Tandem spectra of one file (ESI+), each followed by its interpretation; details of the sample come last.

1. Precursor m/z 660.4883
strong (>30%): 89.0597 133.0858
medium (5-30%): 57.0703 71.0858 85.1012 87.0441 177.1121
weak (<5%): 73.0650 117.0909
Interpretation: Tentatively CCCCCCCCCCOCCOCCOCCOCCOCCOCCOCCOCCOCCOCCOCCO or a related isomer (C32H66O12, [M+NH4]+). Class: Organooxygen compounds. Retention 6.2 min.
Fragment ions: m/z 177.1121 C8H17O4+ | m/z 117.0909 C6H13O2+ | m/z 89.0597 C4H9O2+ | m/z 87.0441 C4H7O2+ | m/z 85.1012 C6H13+ | m/z 73.0650 C4H9O+ | m/z 71.0858 C5H11+ | m/z 57.0703 C4H9+
Possible structures for C32H66O12 [M+NH4]+ (probability): CCCCCCCCCCOCCOCCOCCOCCOCCOCCOCCOCCOCCOCCOCCO, p=0.61 | not listed, p=0.39

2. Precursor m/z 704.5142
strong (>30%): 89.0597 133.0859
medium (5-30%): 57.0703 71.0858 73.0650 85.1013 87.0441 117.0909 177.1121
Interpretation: Tentatively CCCCCCCCCCOCCOCCOCCOCCOCCOCCOCCOCCOCCOCCOCCOCCO or a related isomer (C34H70O13, [M+NH4]+). Class: Organooxygen compounds. Retention 6.2 min.
Fragment ions: m/z 177.1121 C8H17O4+ | m/z 117.0909 C6H13O2+ | m/z 89.0597 C4H9O2+ | m/z 87.0441 C4H7O2+ | m/z 85.1013 C6H13+ | m/z 73.0650 C4H9O+ | m/z 71.0858 C5H11+ | m/z 57.0703 C4H9+
Possible structures for C34H70O13 [M+NH4]+ (probability): CCCCCCCCCCOCCOCCOCCOCCOCCOCCOCCOCCOCCOCCOCCOCCO, p=0.58 | not listed, p=0.42

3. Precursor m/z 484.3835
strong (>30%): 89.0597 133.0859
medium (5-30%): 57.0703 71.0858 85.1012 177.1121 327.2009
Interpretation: Tentatively CCCCCCCCCCOCCOCCOCCOCCOCCOCCOCCO or a related isomer (C24H50O8, [M+NH4]+). Class: Organooxygen compounds. Retention 6.2 min.
Fragment ions: m/z 327.2009 C14H31O8+ | m/z 177.1121 C8H17O4+ | m/z 89.0597 C4H9O2+ | m/z 85.1012 C6H13+ | m/z 71.0858 C5H11+ | m/z 57.0703 C4H9+
Possible structures for C24H50O8 [M+NH4]+ (probability): CCCCCCCCCCOCCOCCOCCOCCOCCOCCOCCO, p=0.68 | not listed, p=0.32

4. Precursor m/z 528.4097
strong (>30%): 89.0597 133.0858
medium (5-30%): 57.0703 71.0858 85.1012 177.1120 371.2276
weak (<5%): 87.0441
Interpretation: [M+NH4]+ of C26H54O9; probably CCCCCCCCCCOCCOCCOCCOCCOCCOCCOCCOCCO or a near isomer. Retention 6.2 min.
Fragment ions: m/z 371.2276 C16H35O9+ | m/z 177.1120 C8H17O4+ | m/z 89.0597 C4H9O2+ | m/z 87.0441 C4H7O2+ | m/z 85.1012 C6H13+ | m/z 71.0858 C5H11+ | m/z 57.0703 C4H9+
Possible structures for C26H54O9 [M+NH4]+ (probability): CCCCCCCCCCOCCOCCOCCOCCOCCOCCOCCOCCO, p=0.71 | not listed, p=0.29

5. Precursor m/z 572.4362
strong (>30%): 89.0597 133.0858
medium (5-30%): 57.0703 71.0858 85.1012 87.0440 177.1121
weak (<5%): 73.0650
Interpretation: Tentatively CCCCCCCCCCOCCOCCOCCOCCOCCOCCOCCOCCOCCO or a related isomer (C28H58O10, [M+NH4]+). Class: Organooxygen compounds. Retention 6.2 min.
Fragment ions: m/z 177.1121 C8H17O4+ | m/z 89.0597 C4H9O2+ | m/z 87.0440 C4H7O2+ | m/z 85.1012 C6H13+ | m/z 73.0650 C4H9O+ | m/z 71.0858 C5H11+ | m/z 57.0703 C4H9+
Possible structures for C28H58O10 [M+NH4]+ (probability): CCCCCCCCCCOCCOCCOCCOCCOCCOCCOCCOCCOCCO, p=0.54 | CC(C)CCCCCCCOCCOCCOCCOCCOCCOCCOCCOCCOCCO, p=0.04 | not listed, p=0.42

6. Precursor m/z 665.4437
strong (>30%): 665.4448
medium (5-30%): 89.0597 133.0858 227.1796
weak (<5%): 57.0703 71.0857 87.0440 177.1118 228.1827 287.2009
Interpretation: Tentatively CCCCCCCCCCOCCOCCOCCOCCOCCOCCOCCOCCOCCOCCOCCO or a related isomer (C32H66O12, [M+Na]+). Class: Organooxygen compounds. This ion alone may not settle the call. Retention 6.2 min.
Fragment ions: m/z 665.4448 C32H66NaO12+ (precursor) | m/z 287.2009 C19H27O2+ | m/z 227.1796 C17H23+ | m/z 177.1118 C8H17O4+ | m/z 89.0597 C4H9O2+ | m/z 87.0440 C4H7O2+ | m/z 71.0857 C5H11+ | m/z 57.0703 C4H9+

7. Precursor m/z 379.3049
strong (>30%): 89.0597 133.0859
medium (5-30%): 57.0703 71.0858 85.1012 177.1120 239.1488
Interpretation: Tentatively 2-[2-[2-[2-(2-decoxyethoxy)ethoxy]ethoxy]ethoxy]ethanol, CCCCCCCCCCOCCOCCOCCOCCOCCO or a related isomer (C20H42O6, [M+H]+). Class: Organooxygen compounds. Retention 6.2 min.
Fragment ions: m/z 239.1488 C10H23O6+ | m/z 177.1120 C8H17O4+ | m/z 89.0597 C4H9O2+ | m/z 85.1012 C6H13+ | m/z 71.0858 C5H11+ | m/z 57.0703 C4H9+
Possible structures for C20H42O6 [M+H]+ (probability): 2-[2-[2-[2-(2-decoxyethoxy)ethoxy]ethoxy]ethoxy]ethanol, CCCCCCCCCCOCCOCCOCCOCCOCCO, p=0.63 | CCCCCCC(C)CCOCCOCCOCCOCCOCCO, p=0.03 | not listed, p=0.34

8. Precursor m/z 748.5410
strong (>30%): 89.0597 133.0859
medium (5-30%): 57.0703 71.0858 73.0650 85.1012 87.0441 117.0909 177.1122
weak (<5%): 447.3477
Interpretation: Tentatively CCCCCCCCCCOCCOCCOCCOCCOCCOCCOCCOCCOCCOCCOCCOCCOCCO or a related isomer (C36H74O14, [M+NH4]+). Class: Organooxygen compounds. Retention 6.2 min.
Fragment ions: m/z 177.1122 C8H17O4+ | m/z 117.0909 C6H13O2+ | m/z 89.0597 C4H9O2+ | m/z 87.0441 C4H7O2+ | m/z 85.1012 C6H13+ | m/z 73.0650 C4H9O+ | m/z 71.0858 C5H11+ | m/z 57.0703 C4H9+
Possible structures for C36H74O14 [M+NH4]+ (probability): CCCCCCCCCCOCCOCCOCCOCCOCCOCCOCCOCCOCCOCCOCCOCCOCCO, p=0.60 | not listed, p=0.40

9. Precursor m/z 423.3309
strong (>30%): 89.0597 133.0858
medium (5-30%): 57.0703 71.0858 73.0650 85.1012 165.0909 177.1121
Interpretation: Tentatively CCCCCCCCCCOCCOCCOCCOCCOCCOCCO or a related isomer (C22H46O7, [M+H]+). Class: Organooxygen compounds. Retention 6.2 min.
Fragment ions: m/z 177.1121 C8H17O4+ | m/z 165.0909 C10H13O2+ | m/z 89.0597 C4H9O2+ | m/z 85.1012 C6H13+ | m/z 73.0650 C4H9O+ | m/z 71.0858 C5H11+ | m/z 57.0703 C4H9+
Possible structures for C22H46O7 [M+H]+ (probability): CCCCCCCCCCOCCOCCOCCOCCOCCOCCO, p=0.60 | not listed, p=0.40

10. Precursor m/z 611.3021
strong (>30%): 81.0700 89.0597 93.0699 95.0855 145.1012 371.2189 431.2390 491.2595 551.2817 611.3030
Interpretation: Tentative formulas, best first: C29H48NaO12+ (100% of fragment height). Precursor loses C2H4O2 to 551.2817, C6H12O6 to 431.2390. Fragments with one fitting formula: 145.1012 C11H13+, 95.0855 C7H11+, 93.0699 C7H9+, 89.0597 C4H9O2+, 81.0700 C6H9+. Retention 6.2 min.

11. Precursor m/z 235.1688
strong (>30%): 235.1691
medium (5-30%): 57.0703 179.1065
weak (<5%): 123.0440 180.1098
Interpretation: Likely 3,5-Ditert-butyl-4-hydroxybenzaldehyde, CC(C)(C)c1cc(C=O)cc(C(C)(C)C)c1O (C15H22O2, [M+H]+). Retention 6.2 min.
Fragment ions: m/z 235.1691 C15H23O2+ (precursor) | m/z 179.1065 C11H15O2+ | m/z 123.0440 C7H7O2+ | m/z 57.0703 C4H9+
Possible structures for C15H22O2 [M+H]+ (probability): 3,5-Ditert-butyl-4-hydroxybenzaldehyde, CC(C)(C)c1cc(C=O)cc(C(C)(C)C)c1O, p=0.88 | 3,5-Di-tert-butylsalicylaldehyde, CC(C)(C)c1cc(C=O)c(O)c(C(C)(C)C)c1, p=0.06 | not listed, p=0.06

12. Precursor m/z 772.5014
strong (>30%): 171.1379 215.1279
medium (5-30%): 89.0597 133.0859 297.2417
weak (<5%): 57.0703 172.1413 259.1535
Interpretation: Ion formula probably C35H75NNaO15+. This ion alone may not settle the call. Retention 6.2 min.
Fragment ions: m/z 297.2417 C18H33O3+ | m/z 259.1535 C13H23O5+ | m/z 215.1279 C11H19O4+ | m/z 171.1379 C10H19O2+ | m/z 89.0597 C4H9O2+ | m/z 57.0703 C4H9+

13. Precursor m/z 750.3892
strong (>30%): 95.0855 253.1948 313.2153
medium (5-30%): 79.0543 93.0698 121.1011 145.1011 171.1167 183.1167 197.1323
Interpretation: Tentative formulas, best first: C35H60NO16+ (96% of fragment height). The first would be C35H56O16 as [M+NH4]+. Under C35H60NO16+: fragments: 313.2153 C21H29O2+, 253.1948 C19H25+, 197.1323 C15H17+, 183.1167 C14H15+, 171.1167 C13H15+, 145.1011 C11H13+, 121.1011 C9H13+, 95.0855 C7H11+, 93.0698 C7H9+, 79.0543 C6H7+. Retention 6.2 min.

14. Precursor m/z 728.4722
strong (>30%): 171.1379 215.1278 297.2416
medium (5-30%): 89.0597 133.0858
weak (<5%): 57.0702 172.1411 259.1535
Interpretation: Tentative formulas, best first: C42H66NO9+ (91% of fragment height). Fragments with one fitting formula: 89.0597 C4H9O2+. Retention 6.2 min.

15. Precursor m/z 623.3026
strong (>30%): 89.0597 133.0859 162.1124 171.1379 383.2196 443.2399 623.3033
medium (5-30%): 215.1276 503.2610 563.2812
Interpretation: Precursor loses C2H4O2 to 563.2812, C6H12O6 to 443.2399. Fragments with one fitting formula: 89.0597 C4H9O2+. Retention 6.2 min.

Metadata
Organism: Homo sapiens
MS platform: Q Exactive
Study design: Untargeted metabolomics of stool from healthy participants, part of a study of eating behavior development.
Material: stool
Method: C18 RP-UHPLC, Q Exactive, positive mode
Clinical group: healthy
Extract: ethanol-water (9:1)
Project: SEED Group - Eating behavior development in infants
Tags: Metabolomics
